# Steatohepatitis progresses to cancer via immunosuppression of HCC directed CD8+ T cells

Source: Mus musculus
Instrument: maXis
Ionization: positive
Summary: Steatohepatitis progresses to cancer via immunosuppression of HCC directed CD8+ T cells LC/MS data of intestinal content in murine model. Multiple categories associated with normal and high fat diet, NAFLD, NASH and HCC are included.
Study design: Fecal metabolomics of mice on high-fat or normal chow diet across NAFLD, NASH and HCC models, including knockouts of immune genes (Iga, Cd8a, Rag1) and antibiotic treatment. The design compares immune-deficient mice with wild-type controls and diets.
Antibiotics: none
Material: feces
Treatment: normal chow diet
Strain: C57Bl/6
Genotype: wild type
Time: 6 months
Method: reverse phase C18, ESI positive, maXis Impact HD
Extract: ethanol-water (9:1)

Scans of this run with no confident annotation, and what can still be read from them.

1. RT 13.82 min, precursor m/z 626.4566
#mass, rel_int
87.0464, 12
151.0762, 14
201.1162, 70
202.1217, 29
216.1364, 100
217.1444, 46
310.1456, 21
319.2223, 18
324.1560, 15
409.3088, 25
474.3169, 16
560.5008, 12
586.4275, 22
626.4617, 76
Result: Fragments with one fitting formula: 151.0762 C9H11O2+.

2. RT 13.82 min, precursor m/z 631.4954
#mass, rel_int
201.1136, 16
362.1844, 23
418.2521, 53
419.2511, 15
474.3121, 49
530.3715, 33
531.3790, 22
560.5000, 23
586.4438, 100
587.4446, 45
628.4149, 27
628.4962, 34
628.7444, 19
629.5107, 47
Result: No confident match or formula.

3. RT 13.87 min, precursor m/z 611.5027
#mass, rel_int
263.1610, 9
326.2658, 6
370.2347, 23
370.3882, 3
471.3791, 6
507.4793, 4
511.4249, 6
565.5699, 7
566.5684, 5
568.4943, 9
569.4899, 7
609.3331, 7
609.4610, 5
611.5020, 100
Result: Tentative composition C40H67O4+. A better scan would help confirm this.

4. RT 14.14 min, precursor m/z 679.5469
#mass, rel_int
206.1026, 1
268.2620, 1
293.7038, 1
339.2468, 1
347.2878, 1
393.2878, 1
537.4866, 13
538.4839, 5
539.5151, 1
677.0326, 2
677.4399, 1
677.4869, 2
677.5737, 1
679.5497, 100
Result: Unknown.

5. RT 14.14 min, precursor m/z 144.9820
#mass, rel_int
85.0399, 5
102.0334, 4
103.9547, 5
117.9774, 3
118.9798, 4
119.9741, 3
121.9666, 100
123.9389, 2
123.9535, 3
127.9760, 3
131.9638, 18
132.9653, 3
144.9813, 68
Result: Reads as inorganic or metal-containing ion.

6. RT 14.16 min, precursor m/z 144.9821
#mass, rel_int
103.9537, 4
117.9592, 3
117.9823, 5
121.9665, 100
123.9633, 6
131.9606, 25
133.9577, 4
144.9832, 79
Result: Reads as inorganic or metal-containing ion.

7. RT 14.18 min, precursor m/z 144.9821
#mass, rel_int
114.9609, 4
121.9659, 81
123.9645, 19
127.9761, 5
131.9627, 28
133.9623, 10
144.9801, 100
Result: Reads as inorganic or metal-containing ion.

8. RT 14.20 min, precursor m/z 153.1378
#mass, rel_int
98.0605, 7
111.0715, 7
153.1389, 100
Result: Tentative composition C9H17N2+. A better scan would help confirm this.

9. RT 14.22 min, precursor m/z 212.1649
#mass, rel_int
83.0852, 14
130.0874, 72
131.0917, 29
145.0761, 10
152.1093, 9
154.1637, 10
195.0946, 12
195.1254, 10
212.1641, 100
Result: Ion formula C12H22NO2+; adduct and structure open. A better scan would help confirm this.

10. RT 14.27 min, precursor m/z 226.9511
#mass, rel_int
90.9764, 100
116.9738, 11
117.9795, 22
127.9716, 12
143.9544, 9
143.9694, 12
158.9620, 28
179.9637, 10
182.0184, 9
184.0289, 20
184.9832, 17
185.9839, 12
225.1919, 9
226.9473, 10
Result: Reads as inorganic or metal-containing ion. A better scan would help confirm this.

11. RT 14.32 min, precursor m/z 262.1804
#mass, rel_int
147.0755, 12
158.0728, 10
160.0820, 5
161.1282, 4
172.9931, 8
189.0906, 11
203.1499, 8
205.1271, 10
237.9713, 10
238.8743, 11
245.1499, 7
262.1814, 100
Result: Tentative composition C16H24NO2+. A better scan would help confirm this.

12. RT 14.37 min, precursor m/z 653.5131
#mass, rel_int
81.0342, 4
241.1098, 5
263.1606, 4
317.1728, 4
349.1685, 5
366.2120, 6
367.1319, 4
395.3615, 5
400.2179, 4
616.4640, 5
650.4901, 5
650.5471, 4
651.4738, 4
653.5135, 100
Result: Tentative composition C40H70NaO5+. This ion alone may not settle the call.

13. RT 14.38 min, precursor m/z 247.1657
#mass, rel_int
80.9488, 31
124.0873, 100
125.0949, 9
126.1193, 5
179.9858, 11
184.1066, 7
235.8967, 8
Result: Tentative composition C12H19N6+. A better scan would help confirm this.
Fragment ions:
m/z 124.0873 C6H10N3+

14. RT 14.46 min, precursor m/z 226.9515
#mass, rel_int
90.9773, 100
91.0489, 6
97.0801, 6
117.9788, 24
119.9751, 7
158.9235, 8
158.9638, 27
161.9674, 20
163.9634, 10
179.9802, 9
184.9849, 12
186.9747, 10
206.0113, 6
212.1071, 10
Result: Reads as inorganic or metal-containing ion.

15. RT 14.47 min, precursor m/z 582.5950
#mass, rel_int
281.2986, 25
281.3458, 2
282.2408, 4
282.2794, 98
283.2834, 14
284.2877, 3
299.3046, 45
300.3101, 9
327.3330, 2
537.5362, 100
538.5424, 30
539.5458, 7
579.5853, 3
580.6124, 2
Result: [M+NH4]+ of C36H72N2O2; a weak lead is N-[2-(hexadecanoylamino)ethyl]octadecanamide, CCCCCCCCCCCCCCCCCC(=O)NCCNC(=O)CCCCCCCCCCCCCCC or something close to it.
Fragment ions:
m/z 537.5362 C34H69N2O2+
m/z 299.3046 C18H39N2O+
m/z 282.2794 C18H36NO+
m/z 282.2408 C17H32NO2+
Possible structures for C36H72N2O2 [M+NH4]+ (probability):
69% N-[2-(hexadecanoylamino)ethyl]octadecanamide, CCCCCCCCCCCCCCCCCC(=O)NCCNC(=O)CCCCCCCCCCCCCCC
31% other
